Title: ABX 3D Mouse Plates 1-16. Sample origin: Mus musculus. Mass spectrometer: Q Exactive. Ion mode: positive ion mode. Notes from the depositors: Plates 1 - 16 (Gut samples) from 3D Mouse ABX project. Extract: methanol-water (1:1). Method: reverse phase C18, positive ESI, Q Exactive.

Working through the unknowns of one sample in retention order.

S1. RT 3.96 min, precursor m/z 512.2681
peak 53.035 / 6, peak 56.050 / 6 (C3H6N+), peak 70.066 / 44 (C4H8N+), peak 72.081 / 30 (C4H10N+), peak 84.044 / 7 (C4H6NO+), peak 84.081 / 9 (C5H10N+), peak 86.097 / 71 (C5H12N+), peak 87.055 / 6, peak 93.070 / 6 (C7H9+), peak 95.086 / 13 (C7H11+), peak 105.070 / 9 (C8H9+), peak 109.101 / 9 (C8H13+), peak 110.072 / 9, peak 120.081 / 15 (C8H10N+), peak 126.022 / 100 (C2H8NO3S+), peak 145.101 / 8 (C11H13+), peak 171.117 / 7 (C13H15+), peak 197.133 / 9 (C15H17+), peak 351.233 / 12 (C24H31O2+), peak 387.253 / 86 (C24H35O4+), peak 388.256 / 9, peak 417.785 / 7.
C26H42NO7S+; most likely C26H41NO7S as [M+H]+. No structure assigned.

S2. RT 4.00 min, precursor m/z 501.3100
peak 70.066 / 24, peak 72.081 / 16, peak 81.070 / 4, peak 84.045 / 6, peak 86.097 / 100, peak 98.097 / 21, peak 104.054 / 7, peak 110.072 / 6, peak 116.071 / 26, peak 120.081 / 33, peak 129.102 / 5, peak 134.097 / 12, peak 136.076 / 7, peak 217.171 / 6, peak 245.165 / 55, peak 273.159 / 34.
Tentative formulas, best first: C32H41N2O3+ (93% of fragment height). Fragments with one fitting formula: 134.097 C9H12N+, 120.081 C8H10N+, 116.071 C5H10NO2+, 98.097 C6H12N+, 86.097 C5H12N+, 84.045 C4H6NO+, 72.081 C4H10N+, 70.066 C4H8N+. Often a marker: 120.081 (phenylalanine immonium), 86.097 (leucine or isoleucine immonium), 70.066 (proline immonium); isomers are possible.

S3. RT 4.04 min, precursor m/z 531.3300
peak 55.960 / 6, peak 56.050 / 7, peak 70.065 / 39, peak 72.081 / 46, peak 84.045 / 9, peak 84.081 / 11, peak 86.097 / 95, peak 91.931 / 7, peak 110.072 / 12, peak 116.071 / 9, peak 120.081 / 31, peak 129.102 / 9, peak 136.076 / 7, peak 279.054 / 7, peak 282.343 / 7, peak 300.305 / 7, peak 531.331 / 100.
Fragments with one fitting formula: 136.076 C8H10NO+, 120.081 C8H10N+, 116.071 C5H10NO2+, 86.097 C5H12N+, 84.081 C5H10N+, 84.045 C4H6NO+, 72.081 C4H10N+, 70.065 C4H8N+, 56.050 C3H6N+. Often a marker: 120.081 (phenylalanine immonium), 86.097 (leucine or isoleucine immonium), 70.065 (proline immonium); isomers are possible.

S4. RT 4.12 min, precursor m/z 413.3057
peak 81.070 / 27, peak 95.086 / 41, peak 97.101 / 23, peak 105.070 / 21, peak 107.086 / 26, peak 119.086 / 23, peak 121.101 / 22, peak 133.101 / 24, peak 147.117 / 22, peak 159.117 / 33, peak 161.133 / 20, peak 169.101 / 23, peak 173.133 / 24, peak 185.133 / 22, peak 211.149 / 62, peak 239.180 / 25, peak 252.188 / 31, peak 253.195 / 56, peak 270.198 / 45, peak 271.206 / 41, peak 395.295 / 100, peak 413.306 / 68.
Mass differences fit H2O to 395.295. Fragments with one fitting formula: 173.133 C13H17+, 169.101 C13H13+, 161.133 C12H17+, 159.117 C12H15+, 147.117 C11H15+, 133.101 C10H13+, 121.101 C9H13+, 119.086 C9H11+, 107.086 C8H11+, 105.070 C8H9+, 97.101 C7H13+, 95.086 C7H11+, 81.070 C6H9+.

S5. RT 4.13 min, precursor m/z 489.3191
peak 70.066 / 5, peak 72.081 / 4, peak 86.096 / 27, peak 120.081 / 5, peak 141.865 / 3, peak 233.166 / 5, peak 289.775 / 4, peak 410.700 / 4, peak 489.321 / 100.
Fragments with one fitting formula: 120.081 C8H10N+, 86.096 C5H12N+, 72.081 C4H10N+, 70.066 C4H8N+. Often a marker: 120.081 (phenylalanine immonium), 86.096 (leucine or isoleucine immonium), 70.066 (proline immonium); isomers are possible.

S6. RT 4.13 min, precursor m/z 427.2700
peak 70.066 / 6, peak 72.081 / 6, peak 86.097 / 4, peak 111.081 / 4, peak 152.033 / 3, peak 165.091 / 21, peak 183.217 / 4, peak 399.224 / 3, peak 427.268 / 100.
Tentative formulas, best first: C24H35N4O3+ (80% of fragment height). Fragments with one fitting formula: 111.081 C7H11O+, 86.097 C5H12N+, 72.081 C4H10N+, 70.066 C4H8N+. Often a marker: 86.097 (leucine or isoleucine immonium), 70.066 (proline immonium); isomers are possible.

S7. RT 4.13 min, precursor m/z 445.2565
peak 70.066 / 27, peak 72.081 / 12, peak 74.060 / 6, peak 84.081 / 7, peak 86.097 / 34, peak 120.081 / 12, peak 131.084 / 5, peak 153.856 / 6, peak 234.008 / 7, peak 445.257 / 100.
Fragments with one fitting formula: 120.081 C8H10N+, 86.097 C5H12N+, 84.081 C5H10N+, 74.060 C3H8NO+, 72.081 C4H10N+, 70.066 C4H8N+. Often a marker: 120.081 (phenylalanine immonium), 86.097 (leucine or isoleucine immonium), 84.081 (lysine or pipecolate immonium); isomers are possible.

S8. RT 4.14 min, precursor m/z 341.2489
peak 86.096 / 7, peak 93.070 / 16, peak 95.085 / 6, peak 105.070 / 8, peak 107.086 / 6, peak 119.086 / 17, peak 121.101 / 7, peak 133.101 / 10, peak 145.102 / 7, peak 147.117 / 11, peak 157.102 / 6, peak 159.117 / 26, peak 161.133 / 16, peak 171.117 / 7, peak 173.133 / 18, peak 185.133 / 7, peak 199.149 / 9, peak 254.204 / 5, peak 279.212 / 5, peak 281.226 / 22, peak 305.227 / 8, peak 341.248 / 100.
Mass differences fit 2 H2O to 305.227. Fragments with one fitting formula: 173.133 C13H17+, 171.117 C13H15+, 161.133 C12H17+, 159.117 C12H15+, 157.102 C12H13+, 147.117 C11H15+, 145.102 C11H13+, 133.101 C10H13+, 121.101 C9H13+, 119.086 C9H11+, 107.086 C8H11+, 105.070 C8H9+, 95.085 C7H11+, 93.070 C7H9+, 86.096 C5H12N+. Often a marker: 86.096 (leucine or isoleucine immonium); isomers are possible.

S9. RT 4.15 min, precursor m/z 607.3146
peak 60.045 / 1, peak 70.065 / 11 (C4H8N+), peak 72.081 / 8 (C4H10N+), peak 84.045 / 5 (C4H6NO+), peak 84.081 / 5 (C5H10N+), peak 86.097 / 23 (C5H12N+), peak 87.100 / 1, peak 89.060 / 1, peak 110.071 / 3, peak 120.081 / 7 (C8H10N+), peak 124.076 / 9 (C7H10NO+), peak 129.102 / 5 (C6H13N2O+), peak 164.071 / 3, peak 180.102 / 100 (C10H14NO2+), peak 181.106 / 4, peak 182.082 / 5 (C9H12NO3+), peak 282.795 / 1, peak 287.139 / 2, peak 303.171 / 35 (C17H23N2O3+), peak 304.174 / 2, peak 412.141 / 1, peak 482.228 / 4 (C26H32N3O6+).
C33H43N4O7+; most likely C33H42N4O7 as [M+H]+. No structure assigned. Likely class: Tetrapyrroles and derivatives.

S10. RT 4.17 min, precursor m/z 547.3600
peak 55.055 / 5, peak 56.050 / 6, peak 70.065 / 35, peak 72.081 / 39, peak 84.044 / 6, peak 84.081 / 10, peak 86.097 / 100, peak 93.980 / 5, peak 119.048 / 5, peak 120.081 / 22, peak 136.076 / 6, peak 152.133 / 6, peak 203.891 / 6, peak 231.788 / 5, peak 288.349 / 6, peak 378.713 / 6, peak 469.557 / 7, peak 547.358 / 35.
Tentative composition C30H48N3O6+. The selected precursor is its M+1 isotope peak.

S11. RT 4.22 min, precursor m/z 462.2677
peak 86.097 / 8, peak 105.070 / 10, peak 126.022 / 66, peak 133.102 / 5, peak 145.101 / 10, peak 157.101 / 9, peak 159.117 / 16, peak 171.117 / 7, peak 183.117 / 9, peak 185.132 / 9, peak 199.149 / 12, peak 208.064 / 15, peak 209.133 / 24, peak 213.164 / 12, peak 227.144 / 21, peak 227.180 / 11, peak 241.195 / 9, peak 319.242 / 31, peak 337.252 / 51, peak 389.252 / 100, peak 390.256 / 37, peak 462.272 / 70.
Tentative formulas, best first: C26H40NO4S+ (93% of fragment height). Top candidate: [M+H]+ of C26H39NO4S. Assuming C26H40NO4S+: peaks explained: 389.252 C24H37O2S+, 337.252 C24H33O+, 319.242 C24H31+, 241.195 C18H25+, 227.180 C17H23+, 227.144 C16H19O+, 213.164 C16H21+, 209.133 C16H17+, 208.064 C7H14NO4S+, 199.149 C15H19+, 185.132 C14H17+, 183.117 C14H15+, 171.117 C13H15+, 159.117 C12H15+, 157.101 C12H13+, 145.101 C11H13+, 133.102 C10H13+, 126.022 C2H8NO3S+, 105.070 C8H9+, 86.097 C5H12N+.

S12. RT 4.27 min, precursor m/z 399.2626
peak 58.952 / 5, peak 70.066 / 5 (C4H8N+), peak 83.086 / 5 (C6H11+), peak 86.096 / 11 (C5H12N+), peak 107.086 / 7 (C8H11+), peak 148.165 / 6, peak 159.115 / 6, peak 168.102 / 6 (C9H14NO2+), peak 317.207 / 22, peak 323.130 / 6, peak 399.264 / 100 (precursor).
Tentative composition C22H36N2NaO3+.

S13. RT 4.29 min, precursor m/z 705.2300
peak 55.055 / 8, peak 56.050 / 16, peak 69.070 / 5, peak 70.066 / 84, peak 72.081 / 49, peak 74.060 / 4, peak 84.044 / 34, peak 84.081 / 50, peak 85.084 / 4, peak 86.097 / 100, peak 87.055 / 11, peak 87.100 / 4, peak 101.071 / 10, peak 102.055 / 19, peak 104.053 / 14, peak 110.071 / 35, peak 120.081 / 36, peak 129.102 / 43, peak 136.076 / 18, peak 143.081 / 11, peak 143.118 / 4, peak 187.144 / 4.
Tentative formulas, best first: C24H41N4O20+ (96% of fragment height). Fragments with one fitting formula: 143.081 C6H11N2O2+, 129.102 C6H13N2O+, 120.081 C8H10N+, 110.071 C5H8N3+, 102.055 C4H8NO2+, 101.071 C4H9N2O+, 87.055 C3H7N2O+, 86.097 C5H12N+, 84.081 C5H10N+, 84.044 C4H6NO+, 72.081 C4H10N+, 70.066 C4H8N+, 56.050 C3H6N+, 55.055 C4H7+. Often a marker: 120.081 (phenylalanine immonium), 110.071 (histidine immonium), 86.097 (leucine or isoleucine immonium); isomers are possible.

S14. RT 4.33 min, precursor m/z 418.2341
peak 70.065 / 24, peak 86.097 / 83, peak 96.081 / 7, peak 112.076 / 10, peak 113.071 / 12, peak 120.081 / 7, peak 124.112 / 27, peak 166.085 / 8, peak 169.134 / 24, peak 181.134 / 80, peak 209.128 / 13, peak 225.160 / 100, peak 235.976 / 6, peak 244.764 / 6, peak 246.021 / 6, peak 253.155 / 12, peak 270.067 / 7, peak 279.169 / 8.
Tentative formulas, best first: C22H32N3O5+ (80% of fragment height). Top candidate: [M+H]+ of C22H31N3O5. Assuming C22H32N3O5+: assigned ions: 253.155 C13H21N2O3+, 225.160 C12H21N2O2+, 209.128 C11H17N2O2+, 181.134 C10H17N2O+, 169.134 C9H17N2O+, 124.112 C8H14N+, 120.081 C8H10N+, 113.071 C5H9N2O+, 112.076 C6H10NO+, 96.081 C6H10N+, 86.097 C5H12N+, 70.065 C4H8N+.

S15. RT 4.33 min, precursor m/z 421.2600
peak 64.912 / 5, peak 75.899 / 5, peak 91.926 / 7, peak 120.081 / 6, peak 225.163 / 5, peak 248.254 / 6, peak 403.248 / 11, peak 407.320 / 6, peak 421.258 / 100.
Tentative composition C25H33N4O2+.
